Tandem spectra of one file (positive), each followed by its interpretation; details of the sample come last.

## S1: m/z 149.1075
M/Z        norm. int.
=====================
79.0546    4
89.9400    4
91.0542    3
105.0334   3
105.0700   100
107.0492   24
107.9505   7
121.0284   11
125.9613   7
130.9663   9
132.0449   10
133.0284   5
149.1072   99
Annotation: Best ion formula, uncertain: C9H13N2+. Confidence 0.69. Elutes at 1.0 min.
Peak formulas, by exact mass: 149.1072: C9H13N2+ (precursor) | 105.0700: C8H9+ (CH4N2 lost) | 79.0546: C6H7+ (C3H6N2 lost)

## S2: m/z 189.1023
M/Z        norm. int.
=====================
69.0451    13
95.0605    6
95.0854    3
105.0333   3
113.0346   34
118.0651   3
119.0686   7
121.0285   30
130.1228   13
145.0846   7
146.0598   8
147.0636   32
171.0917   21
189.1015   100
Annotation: C11H13N2O+; most likely C11H12N2O as [M+H]+. No structure assigned. Elutes at 1.0 min.

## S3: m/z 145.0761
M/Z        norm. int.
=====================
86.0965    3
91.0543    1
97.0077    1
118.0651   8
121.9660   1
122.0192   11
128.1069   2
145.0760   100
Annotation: Best ion formula, uncertain: C9H9N2+. May be an in-source fragment. Elutes at 1.0 min.

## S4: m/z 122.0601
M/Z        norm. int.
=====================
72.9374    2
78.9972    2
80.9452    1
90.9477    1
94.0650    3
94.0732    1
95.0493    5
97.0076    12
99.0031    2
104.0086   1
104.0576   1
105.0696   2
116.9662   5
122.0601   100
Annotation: The ion is C7H8NO+. This scan alone may not settle the call. Elutes at 1.0 min.

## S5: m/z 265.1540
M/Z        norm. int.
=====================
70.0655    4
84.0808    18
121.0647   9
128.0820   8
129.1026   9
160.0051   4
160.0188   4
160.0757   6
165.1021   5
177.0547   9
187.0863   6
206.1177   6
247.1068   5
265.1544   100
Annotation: Tentatively Feruloylputrescine, COc1cc(C=CC(=O)NCCCCN)ccc1O (C14H20N2O3, [M+H]+). This scan alone may not settle the call. Confidence 0.54. Elutes at 1.1 min.
Peak formulas, by exact mass: 265.1544: C14H21N2O3+ (precursor) | 206.1177: C12H16NO2+ (C2H5NO lost) | 187.0863: C11H11N2O+ (C3H10O2 lost) | 177.0547: C10H9O3+ (C4H12N2 lost) | 165.1021: C9H13N2O+ | 160.0757: C10H10NO+ | 129.1026: C6H13N2O+ | 121.0647: C8H9O+ | 84.0808: C5H10N+ | 70.0655: C4H8N+
Structure candidates for C14H20N2O3 [M+H]+, most likely first: 0.54 Feruloylputrescine, COc1cc(C=CC(=O)NCCCCN)ccc1O | 0.04 COc1ccc(C=CC(=O)NCCCCN)cc1O | 0.42 other

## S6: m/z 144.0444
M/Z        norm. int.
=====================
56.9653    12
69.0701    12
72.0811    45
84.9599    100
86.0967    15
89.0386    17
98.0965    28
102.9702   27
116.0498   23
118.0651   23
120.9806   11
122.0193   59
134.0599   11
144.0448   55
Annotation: Best ion formula, uncertain: C9H6NO+. This scan alone may not settle the call. Elutes at 1.1 min.

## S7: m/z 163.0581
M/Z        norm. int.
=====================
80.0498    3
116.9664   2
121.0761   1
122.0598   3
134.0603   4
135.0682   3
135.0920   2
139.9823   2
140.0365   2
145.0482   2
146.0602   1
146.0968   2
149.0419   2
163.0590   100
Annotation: Mass differences fit H2O to 145.0482. Elutes at 1.1 min.

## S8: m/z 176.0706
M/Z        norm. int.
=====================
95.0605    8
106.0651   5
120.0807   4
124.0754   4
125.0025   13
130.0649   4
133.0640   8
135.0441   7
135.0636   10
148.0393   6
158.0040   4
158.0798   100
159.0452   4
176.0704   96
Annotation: Best ion formula, uncertain: C10H10NO2+. Elutes at 1.1 min.

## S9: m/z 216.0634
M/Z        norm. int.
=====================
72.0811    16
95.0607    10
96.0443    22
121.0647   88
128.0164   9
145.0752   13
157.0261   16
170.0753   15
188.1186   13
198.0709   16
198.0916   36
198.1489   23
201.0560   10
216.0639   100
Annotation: The ion is C10H11NNaO3+. Another ion of the same compound would help confirm this. Elutes at 1.1 min.

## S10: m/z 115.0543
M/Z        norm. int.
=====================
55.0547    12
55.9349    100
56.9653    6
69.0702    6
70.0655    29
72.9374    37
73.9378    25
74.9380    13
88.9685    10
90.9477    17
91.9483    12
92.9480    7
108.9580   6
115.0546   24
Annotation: Likely inorganic or metal-containing ion. Confidence 0.80. Elutes at 1.2 min.

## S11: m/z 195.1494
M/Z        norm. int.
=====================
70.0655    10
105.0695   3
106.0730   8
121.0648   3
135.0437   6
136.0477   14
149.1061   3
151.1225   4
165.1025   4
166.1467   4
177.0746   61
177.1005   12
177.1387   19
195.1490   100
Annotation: The ion is C11H19N2O+. This scan alone may not settle the call. Elutes at 1.2 min.

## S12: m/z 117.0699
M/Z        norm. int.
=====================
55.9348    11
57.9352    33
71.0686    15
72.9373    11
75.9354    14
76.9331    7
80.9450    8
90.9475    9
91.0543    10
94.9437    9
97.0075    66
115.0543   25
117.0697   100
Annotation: Best ion formula, uncertain: C9H9+. Elutes at 1.2 min.

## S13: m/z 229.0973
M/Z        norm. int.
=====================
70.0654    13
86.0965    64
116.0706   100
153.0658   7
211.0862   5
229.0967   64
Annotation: The ion is C13H13N2O2+. Another ion of the same compound would help confirm this. Elutes at 1.2 min.

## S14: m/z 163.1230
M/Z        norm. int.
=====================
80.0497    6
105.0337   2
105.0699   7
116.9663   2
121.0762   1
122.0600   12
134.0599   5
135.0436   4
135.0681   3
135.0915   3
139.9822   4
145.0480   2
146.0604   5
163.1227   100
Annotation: Best ion formula, uncertain: C10H15N2+. This scan alone may not settle the call. Elutes at 1.2 min.

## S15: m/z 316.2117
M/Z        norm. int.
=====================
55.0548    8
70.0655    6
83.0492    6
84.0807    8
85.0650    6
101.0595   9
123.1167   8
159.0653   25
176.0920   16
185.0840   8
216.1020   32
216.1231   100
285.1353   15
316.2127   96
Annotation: C16H30NO5+; most likely C16H29NO5 as [M+H]+. No structure assigned. Confidence 0.72. Elutes at 1.2 min.
Peak formulas, by exact mass: 316.2127: C16H30NO5+ (precursor) | 216.1231: C10H18NO4+ | 176.0920: C7H14NO4+ | 159.0653: C7H11O4+ | 123.1167: C9H15+ | 101.0595: C5H9O2+ | 85.0650: C5H9O+ | 84.0807: C5H10N+ | 83.0492: C5H7O+ | 70.0655: C4H8N+ | 55.0548: C4H7+
Structure candidates for C16H29NO5 [M+H]+, most likely first: 0.34 COC(=O)CCC(=O)OCCN1C(C)(C)CC(O)CC1(C)C | 0.19 C=C(CC(=O)OC)OOCCN1C(C)(C)CC(O)CC1(C)C | 0.47 other

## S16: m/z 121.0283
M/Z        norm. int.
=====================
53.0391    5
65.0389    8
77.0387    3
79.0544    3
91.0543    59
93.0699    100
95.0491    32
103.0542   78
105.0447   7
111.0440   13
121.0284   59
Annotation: The ion is C7H5O2+. Elutes at 1.3 min.

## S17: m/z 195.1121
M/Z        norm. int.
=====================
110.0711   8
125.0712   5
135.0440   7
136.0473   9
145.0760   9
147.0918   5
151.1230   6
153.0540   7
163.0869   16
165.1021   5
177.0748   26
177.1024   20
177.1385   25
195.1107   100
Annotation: Mass differences fit H2O to 177.1024, CH2O to 165.1021, CH4O to 163.0869, CO2 to 151.1230. Small ions: 165.1021 C9H13N2O+, 151.1230 C9H15N2+, 147.0918 C9H11N2+, 125.0712 C6H9N2O+. Elutes at 1.3 min.

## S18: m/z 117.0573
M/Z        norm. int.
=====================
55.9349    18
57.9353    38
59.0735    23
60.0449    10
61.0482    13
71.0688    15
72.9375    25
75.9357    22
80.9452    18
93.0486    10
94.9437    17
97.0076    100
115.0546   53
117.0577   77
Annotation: No annotation. Elutes at 1.3 min.

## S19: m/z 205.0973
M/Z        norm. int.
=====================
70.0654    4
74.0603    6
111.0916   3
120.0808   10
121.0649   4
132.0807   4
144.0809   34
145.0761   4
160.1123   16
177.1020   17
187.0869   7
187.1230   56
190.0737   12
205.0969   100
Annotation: C11H13N2O2+; most likely C11H12N2O2 as [M+H]+. No structure assigned. Confidence 0.74. Elutes at 1.3 min.
Peak formulas, by exact mass: 205.0969: C11H13N2O2+ (precursor) | 190.0737: C10H10N2O2+• | 187.0869: C11H11N2O+ (H2O lost) | 177.1020: C10H13N2O+ (CO lost) | 145.0761: C9H9N2+ (C2H4O2 lost) | 144.0809: C10H10N+ (CH3NO2 lost) | 132.0807: C9H10N+ (C2H3NO2 lost) | 121.0649: C8H9O+ (C3H4N2O lost) | 120.0808: C8H10N+ (C3H3NO2 lost) | 74.0603: C3H8NO+ | 70.0654: C4H8N+

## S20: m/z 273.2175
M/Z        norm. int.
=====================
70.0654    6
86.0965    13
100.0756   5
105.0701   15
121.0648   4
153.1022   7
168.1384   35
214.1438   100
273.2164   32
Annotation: C14H29N2O3+; most likely C14H28N2O3 as [M+H]+. No structure assigned. This scan alone may not settle the call. Confidence 0.90. Elutes at 1.3 min.
Peak formulas, by exact mass: 273.2164: C14H29N2O3+ (precursor) | 214.1438: C11H20NO3+ (C3H9N lost) | 168.1384: C10H18NO+ | 121.0648: C8H9O+ | 105.0701: C8H9+ | 100.0756: C5H10NO+ | 86.0965: C5H12N+ | 70.0654: C4H8N+
Structure candidates for C14H28N2O3 [M+H]+, most likely first: 0.30 Lys-C8:0, CCCCCCCC(=O)NC(CCCCN)C(=O)O | 0.10 N(6)-(Octanoyl)lysine, CCCCCCCC(=O)NCCCCC(N)C(=O)O | 0.60 other

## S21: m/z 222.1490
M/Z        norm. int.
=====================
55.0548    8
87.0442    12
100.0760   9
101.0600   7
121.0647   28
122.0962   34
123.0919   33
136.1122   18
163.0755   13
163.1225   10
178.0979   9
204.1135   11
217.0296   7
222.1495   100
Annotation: Best ion formula, uncertain: C13H20NO2+. Confidence 0.81. Elutes at 1.4 min.
Peak formulas, by exact mass: 222.1495: C13H20NO2+ (precursor) | 178.0979: C11H14O2+• | 163.0755: C10H11O2+ (C3H9N lost) | 136.1122: C9H14N+ (C4H6O2 lost) | 122.0962: C8H12N+ | 121.0647: C8H9O+ | 101.0600: C5H9O2+ | 100.0760: C5H10NO+ | 87.0442: C4H7O2+ | 55.0548: C4H7+

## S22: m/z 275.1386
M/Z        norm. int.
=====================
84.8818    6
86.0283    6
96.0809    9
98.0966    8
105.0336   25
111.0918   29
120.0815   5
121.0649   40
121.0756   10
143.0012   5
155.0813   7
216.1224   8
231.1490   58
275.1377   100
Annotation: Best ion formula, uncertain: C15H19N2O3+. Another ion of the same compound would help confirm this. Confidence 0.58. Elutes at 1.4 min.
Peak formulas, by exact mass: 275.1377: C15H19N2O3+ (precursor) | 231.1490: C14H19N2O+ (CO2 lost) | 155.0813: C7H11N2O2+ | 121.0756: C7H9N2+ | 121.0649: C8H9O+ | 120.0815: C8H10N+ | 111.0918: C6H11N2+ | 105.0336: C7H5O+ | 98.0966: C6H12N+ | 96.0809: C6H10N+

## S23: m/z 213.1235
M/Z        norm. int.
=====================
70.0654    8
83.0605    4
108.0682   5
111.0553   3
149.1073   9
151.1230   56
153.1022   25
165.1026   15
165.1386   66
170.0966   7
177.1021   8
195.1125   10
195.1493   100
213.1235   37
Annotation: The ion is C10H17N2O3+. This scan alone may not settle the call. Elutes at 1.4 min.

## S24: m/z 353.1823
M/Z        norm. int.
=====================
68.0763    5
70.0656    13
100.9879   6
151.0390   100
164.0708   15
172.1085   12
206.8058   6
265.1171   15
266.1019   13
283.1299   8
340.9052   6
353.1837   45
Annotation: Best ion formula, uncertain: C16H25N4O5+. Confidence 0.53. Elutes at 1.5 min.
Peak formulas, by exact mass: 353.1837: C16H25N4O5+ (precursor) | 266.1019: C13H16NO5+ (C3H9N3 lost) | 172.1085: C7H14N3O2+ | 164.0708: C9H10NO2+ | 151.0390: C8H7O3+ | 100.9879: C3HO4+ | 70.0656: C4H8N+

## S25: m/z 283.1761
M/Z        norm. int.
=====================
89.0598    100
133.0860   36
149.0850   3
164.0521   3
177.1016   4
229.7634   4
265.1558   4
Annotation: [M+H]+ of C12H26O7, probably Hexaethylene glycol, OCCOCCOCCOCCOCCOCCO. Class: Organooxygen compounds. Confidence 0.82. Elutes at 1.5 min.
Peak formulas, by exact mass: 133.0860: C6H13O3+ (piece *CCOCCOCCO) | 89.0598: C4H9O2+ (piece *CCOCCO)
Structure candidates for C12H26O7 [M+H]+, most likely first: 0.82 Hexaethylene glycol, OCCOCCOCCOCCOCCOCCO | 0.18 other

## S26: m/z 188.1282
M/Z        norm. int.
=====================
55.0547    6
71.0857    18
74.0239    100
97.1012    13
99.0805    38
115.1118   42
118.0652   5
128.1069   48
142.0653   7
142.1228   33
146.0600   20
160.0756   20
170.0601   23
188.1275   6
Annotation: Tentatively 2-amino-4-oxononanoic acid, CCCCCC(=O)CC(N)C(=O)O (C9H17NO3, [M+H]+). Confidence 0.54. Elutes at 1.5 min.
Peak formulas, by exact mass: 188.1275: C9H18NO3+ (precursor) | 142.1228: C8H16NO+ (CH2O2 lost) | 128.1069: C7H14NO+ (C2H4O2 lost) | 118.0652: C8H8N+ (CH10O3 lost) | 115.1118: C7H15O+ (C2H3NO2 lost) | 99.0805: C6H11O+ (C3H7NO2 lost) | 97.1012: C7H13+ (C2H5NO3 lost) | 74.0239: C2H4NO2+ | 71.0857: C5H11+ | 55.0547: C4H7+
Structure candidates for C9H17NO3 [M+H]+, most likely first: 0.54 2-amino-4-oxononanoic acid, CCCCCC(=O)CC(N)C(=O)O | 0.46 other

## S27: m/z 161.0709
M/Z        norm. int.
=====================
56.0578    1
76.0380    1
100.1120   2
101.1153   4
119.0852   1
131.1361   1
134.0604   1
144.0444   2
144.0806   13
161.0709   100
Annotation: Best ion formula, uncertain: C9H9N2O+. This scan alone may not settle the call. Elutes at 1.5 min.

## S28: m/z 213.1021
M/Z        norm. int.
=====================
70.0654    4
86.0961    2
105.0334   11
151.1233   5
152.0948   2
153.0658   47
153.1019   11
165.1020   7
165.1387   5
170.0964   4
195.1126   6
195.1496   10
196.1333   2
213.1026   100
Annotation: Best ion formula, uncertain: C13H13N2O+. Another ion of the same compound would help confirm this. Elutes at 1.6 min.

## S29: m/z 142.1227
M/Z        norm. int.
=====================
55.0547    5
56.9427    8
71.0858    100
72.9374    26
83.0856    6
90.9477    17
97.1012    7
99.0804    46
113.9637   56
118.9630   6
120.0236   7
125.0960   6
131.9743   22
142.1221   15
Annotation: Best ion formula, uncertain: C8H16NO+. May be an in-source fragment. Confidence 0.80. Elutes at 1.6 min.
Peak formulas, by exact mass: 142.1221: C8H16NO+ (precursor) | 125.0960: C8H13O+ (NH3 lost) | 99.0804: C6H11O+ (C2H5N lost) | 97.1012: C7H13+ (CH3NO lost) | 83.0856: C6H11+ (C2H5NO lost) | 71.0858: C5H11+ (C3H5NO lost) | 55.0547: C4H7+ (C4H9NO lost)

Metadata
Source given for the study: environmental samples
Instrument: Q Exactive
Method: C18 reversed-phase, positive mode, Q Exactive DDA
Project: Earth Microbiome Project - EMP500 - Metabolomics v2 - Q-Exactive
